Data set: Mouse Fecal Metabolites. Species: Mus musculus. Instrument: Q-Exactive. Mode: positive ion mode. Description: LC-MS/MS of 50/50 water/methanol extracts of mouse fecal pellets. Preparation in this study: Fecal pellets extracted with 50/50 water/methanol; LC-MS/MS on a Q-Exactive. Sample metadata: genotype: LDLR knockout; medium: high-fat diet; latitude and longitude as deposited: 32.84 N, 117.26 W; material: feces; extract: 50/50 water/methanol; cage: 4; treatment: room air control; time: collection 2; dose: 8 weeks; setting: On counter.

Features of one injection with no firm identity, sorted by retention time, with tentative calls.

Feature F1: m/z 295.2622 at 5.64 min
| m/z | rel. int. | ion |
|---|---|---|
| 55.0547 | 33 | C4H7+ |
| 57.0704 | 53 | C4H9+ |
| 67.0546 | 29 | C5H7+ |
| 69.0702 | 100 | C5H9+ |
| 71.0858 | 41 | C5H11+ |
| 81.0700 | 61 | C6H9+ |
| 83.0856 | 91 | C6H11+ |
| 85.1013 | 24 | C6H13+ |
| 95.0855 | 66 | C7H11+ |
| 97.1012 | 90 | C7H13+ |
| 107.0856 | 23 | C8H11+ |
| 109.1013 | 44 | C8H13+ |
| 111.1169 | 41 | C8H15+ |
| 121.1013 | 32 | C9H13+ |
| 123.1169 | 25 | C9H15+ |
| 133.1014 | 29 | C10H13+ |
| 135.1171 | 29 | C10H15+ |
| 147.1170 | 21 | C11H15+ |
| 149.1326 | 27 | C11H17+ |
| 161.1324 | 21 | C12H17+ |
| 245.2261 | 54 | C18H29+ |
| 263.2365 | 46 | C18H31O+ |
Result: Tentatively the lipid FA 18:1;O methyl ester (C19H36O3, [M+H-H2O]+).

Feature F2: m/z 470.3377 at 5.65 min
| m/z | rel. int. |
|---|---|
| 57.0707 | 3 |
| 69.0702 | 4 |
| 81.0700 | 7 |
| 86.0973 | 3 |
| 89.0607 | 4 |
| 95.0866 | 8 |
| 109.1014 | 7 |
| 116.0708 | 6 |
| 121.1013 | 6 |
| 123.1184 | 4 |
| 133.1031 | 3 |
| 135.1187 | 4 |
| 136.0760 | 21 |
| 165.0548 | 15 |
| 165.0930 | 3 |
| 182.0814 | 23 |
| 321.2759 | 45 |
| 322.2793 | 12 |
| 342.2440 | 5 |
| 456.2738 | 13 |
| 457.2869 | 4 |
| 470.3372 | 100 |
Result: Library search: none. Formula candidates: C28H44N3O3+ 0.21. Fragments with one fitting formula: 121.1013 C9H13+, 116.0708 C5H10NO2+, 109.1014 C8H13+, 95.0866 C7H11+, 89.0607 C4H9O2+, 86.0973 C5H12N+, 81.0700 C6H9+, 69.0702 C5H9+, 57.0707 C4H9+.

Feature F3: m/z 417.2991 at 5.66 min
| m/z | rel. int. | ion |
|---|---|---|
| 69.0702 | 5 | C5H9+ |
| 81.0701 | 8 | C6H9+ |
| 86.0965 | 8 |  |
| 95.0855 | 8 | C7H11+ |
| 107.0856 | 4 |  |
| 109.1013 | 5 | C8H13+ |
| 121.1013 | 5 | C9H13+ |
| 132.1022 | 5 |  |
| 149.0963 | 8 | C10H13O+ |
| 163.1118 | 4 |  |
| 164.0834 | 15 | C10H12O2+• |
| 165.0912 | 100 | C10H13O2+ |
| 166.0944 | 9 |  |
| 175.1119 | 4 | C12H15O+ |
| 177.0912 | 8 | C11H13O2+ |
| 191.1069 | 7 | C12H15O2+ |
| 199.1121 | 4 |  |
| 203.1071 | 6 | C13H15O2+ |
| 205.1226 | 13 | C13H17O2+ |
| 399.2885 | 9 | C26H39O3+ |
| 400.2954 | 9 |  |
| 417.2963 | 4 | C26H41O4+ (precursor) |
Result: Likely formula C26H40O4 ([M+H]+, ion C26H41O4+).
Candidates for C26H40O4 [M+H]+, with the chance of each: 0.08 CC(=CCCCCC(C)C(=O)O)CCCC1(C)CCc2c(C)c(O)c(C)c(C)c2O1 | 0.05 CC(=CCCC(C)CCCC1(C)CCc2c(C)c(O)c(C)c(C)c2O1)CCC(=O)O (in silico) | 0.87 something else

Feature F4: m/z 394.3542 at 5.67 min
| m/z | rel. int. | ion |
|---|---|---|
| 57.0704 | 28 | C4H9+ |
| 67.0547 | 7 | C5H7+ |
| 69.0702 | 11 | C5H9+ |
| 71.0858 | 28 | C5H11+ |
| 81.0700 | 14 | C6H9+ |
| 83.0859 | 8 | C6H11+ |
| 85.1013 | 20 | C6H13+ |
| 86.0965 | 79 |  |
| 89.0598 | 100 |  |
| 95.0855 | 15 | C7H11+ |
| 106.0652 | 21 |  |
| 107.0702 | 9 |  |
| 109.1013 | 14 | C8H13+ |
| 132.1022 | 62 |  |
| 133.0862 | 48 |  |
| 177.1127 | 11 |  |
| 195.1232 | 89 | C8H19O5+ |
| 196.1265 | 11 |  |
| 271.1199 | 13 |  |
| 272.1271 | 9 |  |
| 337.1816 | 12 |  |
| 377.3253 | 19 | C21H45O5+ |
Result: Tentative composition C21H48NO5+.

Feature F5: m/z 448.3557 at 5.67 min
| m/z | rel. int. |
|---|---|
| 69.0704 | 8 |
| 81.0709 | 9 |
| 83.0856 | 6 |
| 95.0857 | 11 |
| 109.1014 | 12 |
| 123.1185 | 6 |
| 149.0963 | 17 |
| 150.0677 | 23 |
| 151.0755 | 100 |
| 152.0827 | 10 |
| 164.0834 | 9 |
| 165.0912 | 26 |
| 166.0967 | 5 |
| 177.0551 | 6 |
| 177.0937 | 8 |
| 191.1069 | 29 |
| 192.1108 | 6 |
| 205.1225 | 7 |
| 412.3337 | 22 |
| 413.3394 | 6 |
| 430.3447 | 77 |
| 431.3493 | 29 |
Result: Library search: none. Formula candidates: C26H46N3O3+ 0.44. Neutral losses: H2O to 430.3447, 2 H2O to 412.3337. Fragments with one fitting formula: 109.1014 C8H13+, 95.0857 C7H11+, 83.0856 C6H11+, 81.0709 C6H9+, 69.0704 C5H9+.

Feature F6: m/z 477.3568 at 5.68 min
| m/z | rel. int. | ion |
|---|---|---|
| 57.0704 | 10 | C4H9+ |
| 69.0702 | 17 | C5H9+ |
| 81.0700 | 27 | C6H9+ |
| 83.0857 | 12 | C6H11+ |
| 93.0699 | 10 | C7H9+ |
| 95.0856 | 28 | C7H11+ |
| 97.1013 | 11 | C7H13+ |
| 107.0856 | 14 | C8H11+ |
| 109.1013 | 27 | C8H13+ |
| 119.0856 | 8 | C9H11+ |
| 121.1014 | 14 | C9H13+ |
| 123.1184 | 16 |  |
| 133.1014 | 8 | C10H13+ |
| 135.1188 | 14 |  |
| 149.1325 | 10 | C11H17+ |
| 153.0547 | 9 | C8H9O3+ |
| 165.0911 | 100 | C10H13O2+ |
| 166.0952 | 12 |  |
| 179.0704 | 29 | C10H11O3+ |
| 187.0758 | 10 | C12H11O2+ |
| 205.1222 | 10 | C13H17O2+ |
| 477.3591 | 8 | C29H49O5+ (precursor) |
Result: Likely formula C29H48O5 ([M+H]+, ion C29H49O5+).
Candidates for C29H48O5 [M+H]+, with the chance of each: 0.20 CC1=C(C)C(=O)C(CCC(C)(O)CCCC(C)CCCC(C)CCCC(C)C(=O)O)=C(C)C1=O | 0.80 something else

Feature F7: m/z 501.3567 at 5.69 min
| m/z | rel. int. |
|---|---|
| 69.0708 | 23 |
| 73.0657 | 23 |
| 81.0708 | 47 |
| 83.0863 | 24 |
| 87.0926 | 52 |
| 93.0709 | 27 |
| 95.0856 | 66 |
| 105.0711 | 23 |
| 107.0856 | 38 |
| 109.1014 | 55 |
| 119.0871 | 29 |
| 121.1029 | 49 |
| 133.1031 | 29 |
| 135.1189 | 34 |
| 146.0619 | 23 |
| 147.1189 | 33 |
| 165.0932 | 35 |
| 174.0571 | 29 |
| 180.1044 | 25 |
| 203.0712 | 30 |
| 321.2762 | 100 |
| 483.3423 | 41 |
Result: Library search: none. No confident formula. Fragments with one fitting formula: 109.1014 C8H13+, 107.0856 C8H11+, 95.0856 C7H11+, 93.0709 C7H9+, 87.0926 C4H11N2+, 83.0863 C6H11+, 81.0708 C6H9+, 73.0657 C4H9O+, 69.0708 C5H9+.

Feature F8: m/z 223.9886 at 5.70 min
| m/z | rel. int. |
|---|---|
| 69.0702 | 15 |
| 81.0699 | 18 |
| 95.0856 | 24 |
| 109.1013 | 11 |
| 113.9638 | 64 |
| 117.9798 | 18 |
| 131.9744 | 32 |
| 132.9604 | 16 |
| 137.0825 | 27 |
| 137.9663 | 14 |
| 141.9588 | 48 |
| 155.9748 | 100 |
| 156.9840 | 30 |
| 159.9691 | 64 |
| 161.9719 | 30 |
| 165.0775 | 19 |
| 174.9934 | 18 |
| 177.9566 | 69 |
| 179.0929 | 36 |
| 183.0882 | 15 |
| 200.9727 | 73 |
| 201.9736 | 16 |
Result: Reads as inorganic or metal-containing ion.

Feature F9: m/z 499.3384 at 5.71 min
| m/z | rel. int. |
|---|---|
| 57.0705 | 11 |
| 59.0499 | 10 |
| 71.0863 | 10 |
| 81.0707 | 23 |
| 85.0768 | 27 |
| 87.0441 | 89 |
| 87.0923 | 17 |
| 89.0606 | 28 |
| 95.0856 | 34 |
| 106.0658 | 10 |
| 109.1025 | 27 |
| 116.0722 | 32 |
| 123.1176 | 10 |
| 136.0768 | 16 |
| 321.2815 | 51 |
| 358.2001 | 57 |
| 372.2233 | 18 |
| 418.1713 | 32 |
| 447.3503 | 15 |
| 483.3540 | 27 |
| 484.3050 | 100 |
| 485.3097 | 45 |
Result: Tentative composition C29H48NaO5+. This spectrum alone may not be enough to confirm it.

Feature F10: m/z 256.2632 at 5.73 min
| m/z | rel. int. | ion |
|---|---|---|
| 55.0550 | 1 | C4H7+ |
| 57.0703 | 6 | C4H9+ |
| 69.0707 | 3 | C5H9+ |
| 71.0864 | 4 | C5H11+ |
| 81.0707 | 3 | C6H9+ |
| 83.0864 | 4 | C6H11+ |
| 88.0758 | 10 | C4H10NO+ |
| 95.0864 | 3 | C7H11+ |
| 97.1020 | 3 | C7H13+ |
| 102.0915 | 6 | C5H12NO+ |
| 109.1024 | 3 |  |
| 110.0724 | 1 |  |
| 116.1082 | 3 |  |
| 121.1024 | 3 |  |
| 135.1182 | 1 |  |
| 136.0886 | 3 |  |
| 147.1181 | 1 |  |
| 149.0838 | 1 |  |
| 161.1343 | 1 |  |
| 173.1345 | 2 |  |
| 216.1276 | 1 |  |
| 256.2631 | 100 | C16H34NO+ (precursor) |
Result: Likely Palmitamide, CCCCCCCCCCCCCCCC(N)=O or a close isomer (C16H33NO, [M+H]+).
Candidates for C16H33NO [M+H]+, with the chance of each: 0.76 Palmitamide, CCCCCCCCCCCCCCCC(N)=O | 0.24 something else

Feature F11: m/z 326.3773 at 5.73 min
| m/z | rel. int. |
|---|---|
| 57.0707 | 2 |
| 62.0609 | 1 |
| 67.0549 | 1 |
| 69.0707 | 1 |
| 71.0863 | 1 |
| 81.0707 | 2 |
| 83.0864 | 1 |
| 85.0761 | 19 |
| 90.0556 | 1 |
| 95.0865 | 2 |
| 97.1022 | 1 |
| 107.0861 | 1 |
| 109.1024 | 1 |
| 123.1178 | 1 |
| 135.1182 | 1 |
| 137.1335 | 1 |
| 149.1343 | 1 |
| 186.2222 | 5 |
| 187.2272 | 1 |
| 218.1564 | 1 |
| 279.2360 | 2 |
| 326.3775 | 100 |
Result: Tentative composition C22H48N+.

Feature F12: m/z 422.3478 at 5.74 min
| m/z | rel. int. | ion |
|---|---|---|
| 57.0703 | 56 | C4H9+ |
| 69.0701 | 7 | C5H9+ |
| 71.0858 | 51 | C5H11+ |
| 73.0286 | 91 | C3H5O2+ |
| 81.0699 | 11 | C6H9+ |
| 85.1012 | 35 | C6H13+ |
| 86.0965 | 8 |  |
| 89.0597 | 93 |  |
| 95.0855 | 14 | C7H11+ |
| 107.0704 | 11 | C4H11O3+ |
| 107.0857 | 8 | C8H11+ |
| 109.1012 | 13 | C8H13+ |
| 121.1013 | 8 | C9H13+ |
| 123.1184 | 7 |  |
| 133.0860 | 49 |  |
| 151.0967 | 8 | C6H15O4+ |
| 165.0933 | 10 |  |
| 177.1120 | 11 |  |
| 195.1230 | 100 | C8H19O5+ |
| 196.1292 | 10 |  |
| 223.1179 | 15 | C9H19O6+ |
| 377.3257 | 16 | C21H45O5+ |
Result: Likely formula C22H44O6 ([M+NH4]+, ion C22H48NO6+). This scan alone may not settle the call.
Candidates for C22H44O6 [M+NH4]+, with the chance of each: 0.16 CCCCCCCCCCCCCOCCOCCOCCOCCOC=O (in silico) | 0.84 something else

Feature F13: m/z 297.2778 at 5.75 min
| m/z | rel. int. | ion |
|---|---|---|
| 55.0547 | 33 | C4H7+ |
| 57.0703 | 69 | C4H9+ |
| 67.0545 | 33 | C5H7+ |
| 69.0701 | 100 | C5H9+ |
| 71.0858 | 51 | C5H11+ |
| 81.0700 | 74 | C6H9+ |
| 83.0856 | 93 | C6H11+ |
| 85.1012 | 30 | C6H13+ |
| 93.0698 | 39 | C7H9+ |
| 95.0854 | 81 | C7H11+ |
| 97.0648 | 37 | C6H9O+ |
| 97.1011 | 83 | C7H13+ |
| 107.0855 | 51 | C8H11+ |
| 109.1012 | 52 | C8H13+ |
| 111.0805 | 29 | C7H11O+ |
| 111.1168 | 40 | C8H15+ |
| 121.1012 | 84 | C9H13+ |
| 135.1169 | 94 | C10H15+ |
| 149.1325 | 62 | C11H17+ |
| 163.1480 | 33 | C12H19+ |
| 247.2416 | 85 | C18H31+ |
| 265.2520 | 56 | C18H33O+ |
Result: Tentatively the lipid FA 18:1 methyl ester (C19H36O2, [M+H]+).

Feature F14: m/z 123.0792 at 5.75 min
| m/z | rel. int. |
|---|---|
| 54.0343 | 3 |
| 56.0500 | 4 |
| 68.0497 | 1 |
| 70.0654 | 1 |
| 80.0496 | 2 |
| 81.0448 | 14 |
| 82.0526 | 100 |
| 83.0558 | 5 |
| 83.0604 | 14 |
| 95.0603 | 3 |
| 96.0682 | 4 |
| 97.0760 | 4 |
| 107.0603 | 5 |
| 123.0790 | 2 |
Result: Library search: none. No confident formula. Fragments with one fitting formula: 83.0604 C4H7N2+, 81.0448 C4H5N2+.

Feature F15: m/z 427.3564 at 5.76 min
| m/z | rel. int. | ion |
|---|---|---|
| 55.0547 | 4 |  |
| 57.0703 | 5 | C4H9+ |
| 69.0702 | 24 | C5H9+ |
| 71.0858 | 2 |  |
| 81.0700 | 5 | C6H9+ |
| 83.0856 | 11 | C6H11+ |
| 95.0855 | 6 | C7H11+ |
| 97.1011 | 6 | C7H13+ |
| 109.1012 | 4 | C8H13+ |
| 111.1168 | 4 |  |
| 123.1168 | 2 |  |
| 149.0961 | 7 | C10H13O+ |
| 163.1116 | 6 | C11H15O+ |
| 165.0910 | 100 | C10H13O2+ |
| 166.0944 | 11 |  |
| 175.1119 | 3 |  |
| 177.0910 | 6 | C11H13O2+ |
| 191.1066 | 6 | C12H15O2+ |
| 203.1070 | 5 | C13H15O2+ |
| 205.1224 | 10 | C13H17O2+ |
| 219.1380 | 2 |  |
| 427.3562 | 5 | C29H47O2+ (precursor) |
Result: Likely formula C29H46O2 ([M+H]+, ion C29H47O2+). Class: Prenol lipids.
Candidates for C29H46O2 [M+H]+, with the chance of each: 0.49 CC(C)=CCCC(C)=CCCC(C)CCCC1(C)CCc2c(C)c(O)c(C)c(C)c2O1 | 0.51 something else
